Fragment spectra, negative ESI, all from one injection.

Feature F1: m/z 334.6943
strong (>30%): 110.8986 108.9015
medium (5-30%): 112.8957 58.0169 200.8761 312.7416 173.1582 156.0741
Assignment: Reads as inorganic or metal-containing ion. RT 32 s. Collision energy 35.

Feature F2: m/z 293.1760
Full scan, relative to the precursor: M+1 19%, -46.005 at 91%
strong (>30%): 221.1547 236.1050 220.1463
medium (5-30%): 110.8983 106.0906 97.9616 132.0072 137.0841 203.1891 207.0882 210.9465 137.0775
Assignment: Ion formula C17H25O4-; adduct and structure open. A better scan would help confirm this. RT 33 s. Collision energy 35.
Peak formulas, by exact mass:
236.1050 = C13H16O4-•
221.1547 = C14H21O2- loss of C3H4O2
220.1463 = C14H20O2-•

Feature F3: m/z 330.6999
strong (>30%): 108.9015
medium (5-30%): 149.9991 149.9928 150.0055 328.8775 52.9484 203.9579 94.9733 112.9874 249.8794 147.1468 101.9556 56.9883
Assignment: Reads as inorganic or metal-containing ion. RT 33 s. Collision energy 35.

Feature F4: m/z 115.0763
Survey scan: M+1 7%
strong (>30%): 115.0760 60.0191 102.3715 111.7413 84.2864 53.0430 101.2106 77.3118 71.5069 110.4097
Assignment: Best ion formula, uncertain: C6H11O2-. A better scan would help confirm this. Some main peaks are unassigned, so the spectrum may be mixed. RT 34 s. Collision energy 35.

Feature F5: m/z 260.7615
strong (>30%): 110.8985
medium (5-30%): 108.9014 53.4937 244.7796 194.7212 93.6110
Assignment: Reads as inorganic or metal-containing ion. A better scan would help confirm this. RT 35 s. Collision energy 35.

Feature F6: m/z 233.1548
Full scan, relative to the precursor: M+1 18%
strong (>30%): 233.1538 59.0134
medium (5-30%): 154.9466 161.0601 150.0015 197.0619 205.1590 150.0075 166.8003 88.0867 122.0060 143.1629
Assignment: Best ion formula, uncertain: C15H21O2-. RT 37 s. Collision energy 35.
Peak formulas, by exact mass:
233.1538 = precursor
205.1590 = C14H21O- loss of CO
161.0601 = C10H9O2- loss of C5H12
59.0134 = C2H3O2-

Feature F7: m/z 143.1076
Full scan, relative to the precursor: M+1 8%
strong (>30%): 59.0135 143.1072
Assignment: Ion C8H15O2-, likely [M-H]- of C8H16O2; structure open. RT 37 s. Collision energy 35.
Structure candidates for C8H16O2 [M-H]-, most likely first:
25% Hexyl acetate, CCCCCCOC(C)=O
75% not listed
Peak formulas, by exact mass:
143.1072 = precursor
59.0135 = C2H3O2- loss of C6H12

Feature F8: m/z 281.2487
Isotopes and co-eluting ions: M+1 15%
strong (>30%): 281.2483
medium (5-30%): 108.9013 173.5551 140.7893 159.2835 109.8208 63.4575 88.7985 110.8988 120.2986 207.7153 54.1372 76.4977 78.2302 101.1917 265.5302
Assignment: Ion formula C18H33O2-; adduct and structure open. A better scan would help confirm this. Some main peaks are unassigned, so the spectrum may be mixed. RT 38 s. Collision energy 35.

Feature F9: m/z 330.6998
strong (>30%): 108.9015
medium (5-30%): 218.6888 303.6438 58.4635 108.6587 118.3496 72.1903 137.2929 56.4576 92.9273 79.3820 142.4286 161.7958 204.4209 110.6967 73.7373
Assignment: Reads as inorganic or metal-containing ion. A better scan would help confirm this. RT 38 s. Collision energy 35.

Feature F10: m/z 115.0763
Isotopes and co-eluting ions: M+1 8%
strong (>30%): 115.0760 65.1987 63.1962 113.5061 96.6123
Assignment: Best ion formula, uncertain: C6H11O2-. A better scan would help confirm this. Some main peaks are unassigned, so the spectrum may be mixed. RT 40 s. Collision energy 35.

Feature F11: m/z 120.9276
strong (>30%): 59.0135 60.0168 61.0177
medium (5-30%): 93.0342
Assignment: No confident formula. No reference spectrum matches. The spectrum may be mixed. RT 40 s. Collision energy 35.

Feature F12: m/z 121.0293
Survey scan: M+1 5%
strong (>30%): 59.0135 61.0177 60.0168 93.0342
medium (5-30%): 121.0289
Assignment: Ion C7H5O2-, likely [M-H]- of C7H6O2; structure open. RT 41 s. Collision energy 35.

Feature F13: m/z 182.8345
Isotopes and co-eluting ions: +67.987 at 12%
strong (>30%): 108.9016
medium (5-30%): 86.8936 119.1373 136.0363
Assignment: Reads as inorganic or metal-containing ion. RT 43 s. Collision energy 35.

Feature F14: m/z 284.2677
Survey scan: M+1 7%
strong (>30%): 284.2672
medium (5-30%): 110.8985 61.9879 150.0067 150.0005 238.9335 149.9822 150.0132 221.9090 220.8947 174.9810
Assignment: Best ion formula, uncertain: C18H35O2-. What was isolated is the M+1 isotope of that ion. RT 44 s. Collision energy 35.

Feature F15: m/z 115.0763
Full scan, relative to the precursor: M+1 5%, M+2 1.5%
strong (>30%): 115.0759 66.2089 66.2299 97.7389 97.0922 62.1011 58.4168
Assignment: Best ion formula, uncertain: C6H11O2-. A better scan would help confirm this. Some main peaks are unassigned, so the spectrum may be mixed. RT 45 s. Collision energy 35.

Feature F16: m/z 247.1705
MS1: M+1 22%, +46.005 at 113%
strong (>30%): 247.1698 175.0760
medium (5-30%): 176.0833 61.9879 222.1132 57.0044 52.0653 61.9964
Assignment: Ion formula C16H23O2-; adduct and structure open. A better scan would help confirm this. RT 45 s. Collision energy 35.

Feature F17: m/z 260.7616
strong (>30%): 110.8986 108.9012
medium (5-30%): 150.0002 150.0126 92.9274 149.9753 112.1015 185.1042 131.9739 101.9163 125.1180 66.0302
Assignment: Reads as inorganic or metal-containing ion. RT 45 s. Collision energy 35.

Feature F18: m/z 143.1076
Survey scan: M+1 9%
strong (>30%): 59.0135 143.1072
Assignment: Ion C8H15O2-, likely [M-H]- of C8H16O2; structure open. A better scan would help confirm this. RT 46 s. Collision energy 35.
Structure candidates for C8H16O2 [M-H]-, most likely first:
22% Hexyl acetate, CCCCCCOC(C)=O
78% not listed
Peak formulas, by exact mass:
143.1072 = precursor
59.0135 = C2H3O2- loss of C6H12

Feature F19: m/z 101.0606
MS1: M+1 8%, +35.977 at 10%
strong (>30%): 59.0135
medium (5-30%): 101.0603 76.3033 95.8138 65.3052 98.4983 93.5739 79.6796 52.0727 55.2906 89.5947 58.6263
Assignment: Ion formula C5H9O2-; adduct and structure open. A better scan would help confirm this. RT 47 s. Collision energy 35.

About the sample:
Species: Vibrio cholerae
Instrument: Thermo Fusion Orbitrap
Material: bacterial cells
Strain: N16961 background
Method: hilic neg
Sample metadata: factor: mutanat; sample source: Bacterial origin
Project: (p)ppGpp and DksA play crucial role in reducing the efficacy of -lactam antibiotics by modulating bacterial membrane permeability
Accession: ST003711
